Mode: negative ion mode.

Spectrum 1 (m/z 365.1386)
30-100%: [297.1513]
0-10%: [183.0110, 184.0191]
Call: Tentative formulas, best first: C19H25O5S-, score 0.25. It comes off at 1.8 min. Energy setting: 35.

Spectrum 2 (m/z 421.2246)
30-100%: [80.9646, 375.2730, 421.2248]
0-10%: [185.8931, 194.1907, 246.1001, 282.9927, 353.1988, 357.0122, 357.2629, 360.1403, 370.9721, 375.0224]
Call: [M-H]- of C20H38O7S; probably Docusate, CCCCC(CC)COC(=O)CC(C(=O)OCC(CC)CCCC)S(=O)(=O)O or a near isomer. This scan alone may not settle the call. The spectrum may be mixed. It comes off at 1.8 min. Energy setting: 35.
Peak formulas, by exact mass: 80.9646 HO3S- | 357.2629 C20H37O5- (loss of O2S) | 421.2248 C20H37O7S- (precursor)
Ranked candidates for C20H38O7S [M-H]-: Docusate, CCCCC(CC)COC(=O)CC(C(=O)OCC(CC)CCCC)S(=O)(=O)O (0.46) | 1,4-dioctoxy-1,4-dioxobutane-2-sulfonic acid, CCCCCCCCOC(=O)CC(C(=O)OCCCCCCCC)S(=O)(=O)O (0.09) | CC(COC(=O)CC(C(=O)OCC(C)CC(C)(C)C)S(=O)(=O)O)CC(C)(C)C (0.06) | 1,4-di(octan-3-yloxy)-1,4-dioxobutane-2-sulfonic acid, CCCCCC(CC)OC(=O)CC(C(=O)OC(CC)CCCCC)S(=O)(=O)O (0.04) | 2,3-bis(2-ethylhexyl)-2-sulfobutanedioic acid, CCCCC(CC)CC(C(=O)O)C(CC(CC)CCCC)(C(=O)O)S(=O)(=O)O (0.03) | none of these (0.32)

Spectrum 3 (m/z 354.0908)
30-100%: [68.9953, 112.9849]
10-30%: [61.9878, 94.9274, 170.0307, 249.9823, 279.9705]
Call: Tentative composition C20H17ClNO3-. Another ion of the same compound would help confirm this. Some main peaks are unassigned, so the spectrum may be mixed. It comes off at 1.7 min. Energy setting: 35.

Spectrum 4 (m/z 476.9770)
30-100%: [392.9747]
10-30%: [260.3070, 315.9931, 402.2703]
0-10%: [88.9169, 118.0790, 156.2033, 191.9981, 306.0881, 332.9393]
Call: Reads as inorganic or metal-containing ion. This scan alone may not settle the call. It comes off at 1.7 min. Energy setting: 35.

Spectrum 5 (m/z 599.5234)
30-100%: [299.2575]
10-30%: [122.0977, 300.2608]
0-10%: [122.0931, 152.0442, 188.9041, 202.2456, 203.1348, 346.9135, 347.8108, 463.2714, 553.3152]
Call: The ion is C36H71O6-. This scan alone may not settle the call. It comes off at 2.1 min. Energy setting: 35.
Peak formulas, by exact mass: 299.2575 C18H35O3-

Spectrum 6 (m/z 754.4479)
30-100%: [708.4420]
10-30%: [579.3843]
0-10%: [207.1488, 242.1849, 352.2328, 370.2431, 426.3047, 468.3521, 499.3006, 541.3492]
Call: Neutral losses: CH2O2 to 708.4420. Tentative formulas, best first: C38H64N3O12-, score 0.30. It comes off at 2.0 min. Energy setting: 35.

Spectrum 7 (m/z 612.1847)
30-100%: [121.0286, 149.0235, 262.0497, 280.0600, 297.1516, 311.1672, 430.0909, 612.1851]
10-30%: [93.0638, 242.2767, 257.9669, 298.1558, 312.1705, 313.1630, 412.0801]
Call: Tentative formulas, best first: C27H35NO13P-, score 0.32; C34H30NO10-, score 0.13. It comes off at 1.8 min. Energy setting: 35.

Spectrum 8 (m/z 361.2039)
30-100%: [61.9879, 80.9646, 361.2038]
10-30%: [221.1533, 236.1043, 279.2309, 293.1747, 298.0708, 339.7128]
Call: Tentative composition C18H33O5S-. Another ion of the same compound would help confirm this. It comes off at 1.7 min. Energy setting: 35.

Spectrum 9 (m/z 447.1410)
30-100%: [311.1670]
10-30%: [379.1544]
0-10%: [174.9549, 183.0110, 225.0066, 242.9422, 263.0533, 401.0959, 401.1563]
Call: Tentative formulas, best first: C14H28N2O12P-, score 0.10. It comes off at 1.8 min. Energy setting: 35.

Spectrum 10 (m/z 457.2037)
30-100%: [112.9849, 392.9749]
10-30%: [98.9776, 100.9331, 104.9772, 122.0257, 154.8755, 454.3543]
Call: Tentative composition C20H38ClO7S-. Another ion of the same compound would help confirm this. Some main peaks are unassigned, so the spectrum may be mixed. It comes off at 1.7 min. Energy setting: 35.

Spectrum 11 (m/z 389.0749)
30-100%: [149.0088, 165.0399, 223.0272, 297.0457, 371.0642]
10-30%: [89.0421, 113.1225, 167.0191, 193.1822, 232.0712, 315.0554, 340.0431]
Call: Neutral losses: H2O to 371.0642. Tentative formulas, best first: C14H18N2O9P-, score 0.59; C17H17N4O3S2-, score 0.21. The first would be C14H19N2O9P as [M-H]-. Under C14H18N2O9P-: assigned ions: 371.0642 C14H16N2O8P-, 297.0457 C8H14N2O8P-, 232.0712 C9H15NO4P-, 223.0272 C9H8N2O3P-, 165.0399 C5H9O6-, 149.0088 C4H5O6-. It comes off at 1.9 min. Energy setting: 35.

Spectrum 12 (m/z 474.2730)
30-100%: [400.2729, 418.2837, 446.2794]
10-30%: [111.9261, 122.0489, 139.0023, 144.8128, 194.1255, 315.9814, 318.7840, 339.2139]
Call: Neutral losses: CO to 446.2794, C2H2O3 to 400.2729. It comes off at 1.7 min. Energy setting: 35.

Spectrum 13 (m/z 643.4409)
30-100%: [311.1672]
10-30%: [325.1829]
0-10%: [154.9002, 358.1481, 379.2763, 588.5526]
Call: Tentative composition C35H63O10-. Another ion of the same compound would help confirm this. It comes off at 1.9 min. Energy setting: 35.
Peak formulas, by exact mass: 311.1672 C13H27O8- | 325.1829 C14H29O8-

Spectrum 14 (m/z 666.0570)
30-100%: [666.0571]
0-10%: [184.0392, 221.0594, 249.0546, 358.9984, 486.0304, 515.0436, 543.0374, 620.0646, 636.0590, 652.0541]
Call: Tentative formulas, best first: C19H25NO23P-, score 0.09. It comes off at 1.8 min. Energy setting: 35.

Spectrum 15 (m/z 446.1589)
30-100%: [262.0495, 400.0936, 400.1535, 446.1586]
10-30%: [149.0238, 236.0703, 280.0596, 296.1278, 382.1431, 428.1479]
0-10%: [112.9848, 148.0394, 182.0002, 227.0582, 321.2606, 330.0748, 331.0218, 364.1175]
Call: Tentative composition C26H24NO6-. It comes off at 1.8 min. Energy setting: 35.
Peak formulas, by exact mass: 148.0394 C8H6NO2- | 149.0238 C8H5O3- | 236.0703 C15H10NO2- | 280.0596 C16H10NO4- | 296.1278 C18H18NO3- | 330.0748 C20H12NO4- | 364.1175 C21H18NO5- (loss of C5H6O) | 382.1431 C25H20NO3- (loss of CH2O2 + H2O) | 400.1535 C25H22NO4- (loss of CH2O2) | 428.1479 C26H22NO5- (loss of H2O) | 446.1586 C26H24NO6- (precursor)

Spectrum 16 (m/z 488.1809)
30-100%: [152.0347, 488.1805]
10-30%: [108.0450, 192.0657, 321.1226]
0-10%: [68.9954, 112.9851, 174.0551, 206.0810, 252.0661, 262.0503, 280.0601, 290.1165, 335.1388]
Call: C27H26N3O6-; most likely C27H27N3O6 as [M-H]-. No structure assigned. It comes off at 1.7 min. Energy setting: 35.
Peak formulas, by exact mass: 108.0450 C6H6NO- | 152.0347 C7H6NO3- | 174.0551 C10H8NO2- | 192.0657 C10H10NO3- | 280.0601 C16H10NO4- | 321.1226 C19H17N2O3- | 488.1805 C27H26N3O6- (precursor)

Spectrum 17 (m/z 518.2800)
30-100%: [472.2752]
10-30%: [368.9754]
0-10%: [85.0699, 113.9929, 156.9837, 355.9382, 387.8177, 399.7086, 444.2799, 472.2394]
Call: Tentative composition C22H40N5O9-. Another ion of the same compound would help confirm this. It comes off at 1.7 min. Energy setting: 35.
Peak formulas, by exact mass: 444.2799 C20H38N5O6- (loss of C2H2O3) | 472.2394 C20H34N5O8- (loss of C2H6O) | 472.2752 C21H38N5O7- (loss of CH2O2)

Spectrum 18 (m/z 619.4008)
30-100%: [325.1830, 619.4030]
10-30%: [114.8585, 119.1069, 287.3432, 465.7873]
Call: Tentative formulas, best first: C32H59O11-, score 0.10. It comes off at 1.9 min. Energy setting: 35.

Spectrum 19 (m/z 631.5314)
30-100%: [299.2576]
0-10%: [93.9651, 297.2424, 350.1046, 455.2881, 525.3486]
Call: Tentative formulas, best first: C40H71O5-, score 0.35. It comes off at 2.1 min. Energy setting: 35.

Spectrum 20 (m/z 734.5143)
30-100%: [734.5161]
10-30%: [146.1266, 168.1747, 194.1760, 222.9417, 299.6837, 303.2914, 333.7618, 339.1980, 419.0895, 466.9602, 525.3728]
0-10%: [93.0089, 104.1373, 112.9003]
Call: The ion is C38H68N7O7-. Another ion of the same compound would help confirm this. It comes off at 2.0 min. Energy setting: 35.

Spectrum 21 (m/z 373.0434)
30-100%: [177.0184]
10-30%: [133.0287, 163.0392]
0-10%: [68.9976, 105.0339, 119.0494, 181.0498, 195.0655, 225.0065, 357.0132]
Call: Tentative formulas, best first: C11H17O12S-, score 0.12. The spectrum may be mixed. It comes off at 1.9 min. Energy setting: 35.

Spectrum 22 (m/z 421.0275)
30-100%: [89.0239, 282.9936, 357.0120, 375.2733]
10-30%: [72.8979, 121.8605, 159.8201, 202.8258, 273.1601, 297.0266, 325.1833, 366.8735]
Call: Neutral losses: CH2O2 + H2O to 357.0120. The spectrum may be mixed. It comes off at 1.9 min. Energy setting: 35.

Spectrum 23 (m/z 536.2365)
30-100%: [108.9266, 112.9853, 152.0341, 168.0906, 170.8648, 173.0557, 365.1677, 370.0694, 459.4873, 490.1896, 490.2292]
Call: The ion is C24H34N5O9-. Likely class: Polypeptides. This scan alone may not settle the call. It comes off at 1.7 min. Energy setting: 35.
Peak formulas, by exact mass: 152.0341 C7H6NO3- | 173.0557 C6H9N2O4- | 490.1896 C22H28N5O8- (loss of C2H6O) | 490.2292 C23H32N5O7- (loss of CH2O2)

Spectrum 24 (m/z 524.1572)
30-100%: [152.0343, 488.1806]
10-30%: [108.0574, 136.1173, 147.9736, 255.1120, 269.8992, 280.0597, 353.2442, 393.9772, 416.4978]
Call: Tentative composition C27H27ClN3O6-. Another ion of the same compound would help confirm this. It comes off at 1.7 min. Energy setting: 35.
Peak formulas, by exact mass: 152.0343 C7H6NO3- | 488.1806 C27H26N3O6- (loss of HCl)

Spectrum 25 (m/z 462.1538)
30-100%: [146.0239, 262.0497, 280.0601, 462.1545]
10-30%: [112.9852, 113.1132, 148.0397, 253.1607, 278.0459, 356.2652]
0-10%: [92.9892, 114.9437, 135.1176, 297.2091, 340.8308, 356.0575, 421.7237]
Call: C26H24NO7-; most likely C26H25NO7 as [M-H]-. No structure assigned. This scan alone may not settle the call. It comes off at 1.7 min. Energy setting: 35.
Peak formulas, by exact mass: 135.1176 C10H15- | 148.0397 C8H6NO2- | 280.0601 C16H10NO4- | 462.1545 C26H24NO7- (precursor)

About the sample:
Sample origin: Homo sapiens
Acquired on: Obitrap ID-X Tribrid
Study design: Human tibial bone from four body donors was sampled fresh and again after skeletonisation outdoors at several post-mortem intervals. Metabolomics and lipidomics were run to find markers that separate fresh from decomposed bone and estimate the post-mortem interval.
Run details: decomposition stage: Skeletonised; clinical group: deceased body donor; material: tibial bone; method: HILIC, negative ESI, metabolomics; time: 219 days post-mortem
Dataset: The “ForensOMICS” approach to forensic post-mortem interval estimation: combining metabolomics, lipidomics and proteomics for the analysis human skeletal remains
